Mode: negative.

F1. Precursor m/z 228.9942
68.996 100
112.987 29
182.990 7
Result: Best ion formula, uncertain: C4H3F6O4-. tR 9.2 min. CE 53.
Peak assignments: 68.996 CF3- (C3H3F3O4 lost)

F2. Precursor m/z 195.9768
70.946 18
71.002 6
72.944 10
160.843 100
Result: Likely inorganic or metal-containing ion. This scan alone may not settle the call. tR 9.2 min. CE 53.

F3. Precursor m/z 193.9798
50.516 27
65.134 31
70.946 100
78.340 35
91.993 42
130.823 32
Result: Likely inorganic or metal-containing ion. This scan alone may not settle the call. tR 9.2 min. CE 53.

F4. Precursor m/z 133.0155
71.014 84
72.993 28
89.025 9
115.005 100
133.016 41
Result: Losses from the precursor: H2O to 115.005, C2H4O2 to 72.993. Fragments with one fitting formula: 72.993 C2HO3-, 71.014 C3H3O2-. No formula scored well. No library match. tR 9.3 min. CE 53.

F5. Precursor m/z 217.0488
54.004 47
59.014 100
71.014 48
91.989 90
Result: Tentatively Mannitol, OCC(O)C(O)C(O)C(O)CO or a related isomer (C6H14O6, [M+Cl]-). The spectrum may be mixed. tR 9.3 min. CE 53.
Peak assignments: 71.014 C3H3O2- (C3H11ClO4 lost); 59.014 C2H3O2- (C4H11ClO4 lost)
Possible structures for C6H14O6 [M+Cl]- (probability): Mannitol, OCC(O)C(O)C(O)C(O)CO, p=0.62; something else, p=0.38

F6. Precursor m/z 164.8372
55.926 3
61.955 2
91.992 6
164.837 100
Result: Likely inorganic or metal-containing ion. This scan alone may not settle the call. tR 9.3 min. CE 53.

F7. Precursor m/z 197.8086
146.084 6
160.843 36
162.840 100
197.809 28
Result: Likely inorganic or metal-containing ion. This scan alone may not settle the call. The spectrum may be mixed. tR 9.3 min. CE 53.

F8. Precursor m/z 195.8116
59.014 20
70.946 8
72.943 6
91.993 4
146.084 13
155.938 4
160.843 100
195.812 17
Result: Likely inorganic or metal-containing ion. The spectrum may be mixed. tR 9.3 min. CE 53.

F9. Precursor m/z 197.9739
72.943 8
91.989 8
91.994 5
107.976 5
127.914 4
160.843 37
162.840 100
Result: Likely inorganic or metal-containing ion. The spectrum may be mixed. tR 9.3 min. CE 53.

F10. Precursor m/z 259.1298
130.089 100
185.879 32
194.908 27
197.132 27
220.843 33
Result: The ion is C11H19N2O5-. This scan alone may not settle the call. Much of the strong signal is not assigned to this ion. tR 9.3 min. CE 53.

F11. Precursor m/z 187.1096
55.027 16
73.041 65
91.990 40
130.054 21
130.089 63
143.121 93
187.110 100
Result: Likely formula C8H16N2O3 ([M-H]-, ion C8H15N2O3-). tR 9.4 min. CE 53.

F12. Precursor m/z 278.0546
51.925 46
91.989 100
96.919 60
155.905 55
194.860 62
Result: Best ion formula, uncertain: C8H13N3O6P-. Much of the strong signal is not assigned to this ion. tR 9.4 min. CE 53.

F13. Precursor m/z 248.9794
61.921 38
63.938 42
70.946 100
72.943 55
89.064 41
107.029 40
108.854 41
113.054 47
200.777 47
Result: Likely inorganic or metal-containing ion. tR 9.4 min. CE 53.

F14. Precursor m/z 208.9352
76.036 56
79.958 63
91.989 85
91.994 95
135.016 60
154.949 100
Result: Likely inorganic or metal-containing ion. This scan alone may not settle the call. tR 9.4 min. CE 53.

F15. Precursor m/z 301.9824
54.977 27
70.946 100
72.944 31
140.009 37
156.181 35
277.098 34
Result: Likely inorganic or metal-containing ion. This scan alone may not settle the call. tR 9.4 min. CE 53.

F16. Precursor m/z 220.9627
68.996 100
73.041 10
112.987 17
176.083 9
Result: [M+Cl]- of C3H2F6O2, probably 1,1,1,3,3,3-hexafluoropropane-2,2-diol, OC(O)(C(F)(F)F)C(F)(F)F. What was isolated is the M+2 isotope of that ion. tR 9.4 min. CE 53.

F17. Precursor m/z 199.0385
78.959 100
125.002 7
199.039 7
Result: Likely inorganic or metal-containing ion. This scan alone may not settle the call. tR 9.5 min. CE 53.

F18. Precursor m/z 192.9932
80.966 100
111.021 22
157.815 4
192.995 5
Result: Likely inorganic or metal-containing ion. tR 9.5 min. CE 53.

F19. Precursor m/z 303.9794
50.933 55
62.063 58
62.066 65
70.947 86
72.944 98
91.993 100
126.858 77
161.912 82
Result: Likely inorganic or metal-containing ion. tR 9.5 min. CE 53.

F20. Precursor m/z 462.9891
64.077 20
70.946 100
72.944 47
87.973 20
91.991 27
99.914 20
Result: Likely inorganic or metal-containing ion. tR 9.5 min. CE 53.

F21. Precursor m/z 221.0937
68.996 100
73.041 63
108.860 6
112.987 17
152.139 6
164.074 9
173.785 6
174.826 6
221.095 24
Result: Best ion formula, uncertain: C11H13N2O3-. Much of the strong signal is not assigned to this ion. The spectrum may be mixed. tR 9.5 min. CE 53.

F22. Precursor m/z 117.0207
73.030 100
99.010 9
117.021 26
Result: Best ion formula, uncertain: C5HN4-. Another ion of the same compound would help confirm this. tR 9.5 min. CE 53.

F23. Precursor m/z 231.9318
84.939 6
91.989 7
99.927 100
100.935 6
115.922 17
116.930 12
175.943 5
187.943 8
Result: Likely inorganic or metal-containing ion. tR 9.5 min. CE 53.

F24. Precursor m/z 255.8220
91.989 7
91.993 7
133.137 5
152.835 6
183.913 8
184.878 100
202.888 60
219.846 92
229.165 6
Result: Likely inorganic or metal-containing ion. tR 9.5 min. CE 53.

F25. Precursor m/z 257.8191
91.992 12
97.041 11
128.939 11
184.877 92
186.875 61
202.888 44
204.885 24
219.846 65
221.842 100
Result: Likely inorganic or metal-containing ion. tR 9.5 min. CE 53.

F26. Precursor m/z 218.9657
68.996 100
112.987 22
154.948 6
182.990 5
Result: Likely formula C3H2F6O2 ([M+Cl]-, ion C3H2ClF6O2-). tR 9.6 min. CE 53.
Peak assignments: 182.990 C3HF6O2- (HCl lost); 68.996 CF3- (C2H2ClF3O2 lost)
Possible structures for C3H2F6O2 [M+Cl]- (probability): 1,1,1,3,3,3-hexafluoropropane-2,2-diol, OC(O)(C(F)(F)F)C(F)(F)F, p=0.57; something else, p=0.43

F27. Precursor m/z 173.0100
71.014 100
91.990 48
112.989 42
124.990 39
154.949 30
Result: Best ion formula, uncertain: C6H5O6-. tR 9.6 min. CE 53.
Peak assignments: 71.014 C3H3O2- (C3H2O4 lost)

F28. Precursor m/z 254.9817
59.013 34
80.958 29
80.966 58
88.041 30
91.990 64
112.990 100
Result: Best ion formula, uncertain: C6H7O9S-. This scan alone may not settle the call. Much of the strong signal is not assigned to this ion. tR 9.6 min. CE 53.

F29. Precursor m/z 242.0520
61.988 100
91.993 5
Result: Losses from the precursor: C6H12O6 to 61.988. Candidate ion formulas, none certain: C6H12NO9- (47% of fragment height). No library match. tR 9.6 min. CE 53.

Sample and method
Instrument: Thermo Q Exactive Orbitrap
Sample metadata: run type: pooled QC; material: Duodenum; treatment group: Quality Control; chromatography: HILIC; Merck SeQuant ZIC-HILIC (150 x 2.1 mm, 5 µm); sample source: Quality Control
Dataset: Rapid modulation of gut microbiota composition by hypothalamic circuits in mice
